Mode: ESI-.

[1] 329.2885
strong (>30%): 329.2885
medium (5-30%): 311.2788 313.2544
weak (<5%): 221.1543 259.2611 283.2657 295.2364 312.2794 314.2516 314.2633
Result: Tentative composition C20H41OS-. This scan alone may not settle the call. It comes off at 10.4 min.

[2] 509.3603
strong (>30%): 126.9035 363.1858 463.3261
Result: Tentative composition C27H54ClO6-. This ion alone may not settle the call. Much of the strong signal is not assigned to this ion. It comes off at 10.5 min.

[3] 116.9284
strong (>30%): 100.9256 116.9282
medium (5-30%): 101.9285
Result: Reads as inorganic or metal-containing ion. This scan alone may not settle the call. It comes off at 10.6 min.

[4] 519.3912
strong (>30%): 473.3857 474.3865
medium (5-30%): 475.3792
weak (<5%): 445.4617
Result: Tentative composition C28H55O8-. This scan alone may not settle the call. It comes off at 10.7 min.
Annotated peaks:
  473.3857 C27H53O6- loss of CH2O2

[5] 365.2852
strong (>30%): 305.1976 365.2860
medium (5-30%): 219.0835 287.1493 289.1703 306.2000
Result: Tentative composition C26H37O-. This ion alone may not settle the call. It comes off at 10.7 min.

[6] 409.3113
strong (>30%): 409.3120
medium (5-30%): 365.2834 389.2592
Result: Tentative composition C28H41O2-. This scan alone may not settle the call. It comes off at 10.7 min.

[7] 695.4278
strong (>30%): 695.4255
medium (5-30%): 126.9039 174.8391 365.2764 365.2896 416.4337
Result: Tentative composition C40H59N2O8-. This scan alone may not settle the call. It comes off at 10.7 min.

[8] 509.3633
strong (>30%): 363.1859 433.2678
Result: Tentative composition C33H49O4-. This scan alone may not settle the call. Much of the strong signal is not assigned to this ion. It comes off at 10.7 min.

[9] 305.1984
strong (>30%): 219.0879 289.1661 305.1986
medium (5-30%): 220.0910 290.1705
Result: Tentative composition C15H29O6-. This scan alone may not settle the call. It comes off at 10.7 min.
Annotated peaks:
  219.0879 C9H15O6- loss of C6H14
  289.1661 C14H25O6- loss of CH4
  305.1986 C15H29O6- (precursor)

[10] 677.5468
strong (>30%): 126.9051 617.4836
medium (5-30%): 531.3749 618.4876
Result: Reads as inorganic or metal-containing ion. This scan alone may not settle the call. It comes off at 10.8 min.

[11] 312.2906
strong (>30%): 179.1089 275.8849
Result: Composition C19H38NO2-; not identified further. This scan alone may not settle the call. Much of the strong signal is not assigned to this ion. It comes off at 10.8 min.

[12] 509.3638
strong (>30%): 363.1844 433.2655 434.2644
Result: Tentative composition C27H54ClO6-. This ion alone may not settle the call. Much of the strong signal is not assigned to this ion. It comes off at 10.8 min.

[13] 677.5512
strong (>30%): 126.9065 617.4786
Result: Reads as inorganic or metal-containing ion. This scan alone may not settle the call. It comes off at 10.8 min.

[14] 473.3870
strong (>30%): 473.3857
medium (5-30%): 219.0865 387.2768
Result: Composition C27H53O6-; not identified further. This scan alone may not settle the call. It comes off at 10.8 min.
Annotated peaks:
  219.0865 C9H15O6-
  387.2768 C21H39O6- loss of C6H14
  473.3857 C27H53O6- (precursor)

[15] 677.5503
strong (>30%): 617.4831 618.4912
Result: Reads as inorganic or metal-containing ion. This scan alone may not settle the call. It comes off at 10.9 min.

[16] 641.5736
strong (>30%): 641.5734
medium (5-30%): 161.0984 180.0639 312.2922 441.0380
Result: Tentative composition C39H77O6-. This scan alone may not settle the call. It comes off at 10.9 min.

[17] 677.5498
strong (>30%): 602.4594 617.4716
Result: Reads as inorganic or metal-containing ion. This scan alone may not settle the call. It comes off at 10.9 min.

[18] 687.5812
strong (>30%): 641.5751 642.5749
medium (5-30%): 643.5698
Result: Reads as inorganic or metal-containing ion. It comes off at 10.9 min.

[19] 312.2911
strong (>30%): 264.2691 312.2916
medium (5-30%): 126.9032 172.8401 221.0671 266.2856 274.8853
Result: Tentative composition C19H38NO2-. It comes off at 10.9 min.

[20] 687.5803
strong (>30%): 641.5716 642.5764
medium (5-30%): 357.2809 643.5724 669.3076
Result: Reads as inorganic or metal-containing ion. It comes off at 11.0 min.

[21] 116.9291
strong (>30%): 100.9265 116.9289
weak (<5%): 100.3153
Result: Reads as inorganic or metal-containing ion. This scan alone may not settle the call. It comes off at 11.0 min.

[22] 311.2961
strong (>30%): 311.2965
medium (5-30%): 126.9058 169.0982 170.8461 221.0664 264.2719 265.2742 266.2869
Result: Tentative composition C20H39O2-. It comes off at 11.1 min.

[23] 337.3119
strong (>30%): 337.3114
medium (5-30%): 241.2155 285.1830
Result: Composition C22H41O2-; not identified further. This scan alone may not settle the call. It comes off at 11.2 min.

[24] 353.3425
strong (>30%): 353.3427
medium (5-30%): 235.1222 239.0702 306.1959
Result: Tentative composition C23H45O2-. It comes off at 11.3 min.

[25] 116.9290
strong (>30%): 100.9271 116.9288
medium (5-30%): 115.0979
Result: Reads as inorganic or metal-containing ion. This scan alone may not settle the call. It comes off at 11.6 min.

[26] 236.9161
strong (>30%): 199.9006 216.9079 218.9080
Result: Reads as inorganic or metal-containing ion. This scan alone may not settle the call. It comes off at 11.6 min.

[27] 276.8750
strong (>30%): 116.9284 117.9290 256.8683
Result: Reads as inorganic or metal-containing ion. It comes off at 11.7 min.

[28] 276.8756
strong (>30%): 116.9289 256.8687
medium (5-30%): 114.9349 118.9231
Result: Reads as inorganic or metal-containing ion. It comes off at 11.7 min.

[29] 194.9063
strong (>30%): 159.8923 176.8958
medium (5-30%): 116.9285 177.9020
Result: Reads as inorganic or metal-containing ion. It comes off at 11.9 min.

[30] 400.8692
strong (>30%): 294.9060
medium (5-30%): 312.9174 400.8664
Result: Reads as inorganic or metal-containing ion. This scan alone may not settle the call. It comes off at 11.9 min.

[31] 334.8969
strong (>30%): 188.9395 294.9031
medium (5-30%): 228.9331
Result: Reads as inorganic or metal-containing ion. It comes off at 12.0 min.

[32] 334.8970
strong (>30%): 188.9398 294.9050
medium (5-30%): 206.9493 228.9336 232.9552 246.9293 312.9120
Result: Reads as inorganic or metal-containing ion. It comes off at 12.1 min.

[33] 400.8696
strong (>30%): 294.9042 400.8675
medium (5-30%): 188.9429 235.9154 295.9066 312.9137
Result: Reads as inorganic or metal-containing ion. It comes off at 12.2 min.

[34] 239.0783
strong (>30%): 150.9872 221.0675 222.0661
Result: Likely formula C8H16O8 ([M-H]-, ion C8H15O8-). This scan alone may not settle the call. It comes off at 13.6 min.
Annotated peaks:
  221.0675 C8H13O7- loss of H2O

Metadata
Source: Asparagopsis taxiformis
Mass spectrometer: Bruker timsTOF
Preparation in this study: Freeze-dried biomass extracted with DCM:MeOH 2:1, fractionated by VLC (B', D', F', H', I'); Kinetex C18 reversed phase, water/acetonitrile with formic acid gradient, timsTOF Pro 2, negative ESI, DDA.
Sample: material: gametophyte thalli; sampling year: 2021; time: Winter; temp: 20; fractiontype: D'
Dataset: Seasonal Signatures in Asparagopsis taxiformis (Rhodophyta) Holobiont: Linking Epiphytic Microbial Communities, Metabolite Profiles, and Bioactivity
